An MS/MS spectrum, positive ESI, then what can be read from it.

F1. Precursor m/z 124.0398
124.0397 100 C6H6NO2+ precursor
119.8962 3
112.0398 23
96.0450 11 C5H6NO+ (CO lost)
65.8934 3
Identity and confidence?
Ion formula C6H6NO2+; adduct and structure open. This scan alone may not settle the call. (p = 0.91). Retention time: 17.7 min.
Possible structures for C6H5NO2 [M+H]+ (probability): 5-hydroxypyridine-2-carbaldehyde, O=Cc1ccc(O)cn1 10%; none of these 90%

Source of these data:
Organism or sample type: Mus musculus domesticus
Acquired on: Q Exactive
Run details: material: serum
Study: R 01.05 Mice fed with prebiotics or antibiotics IIN
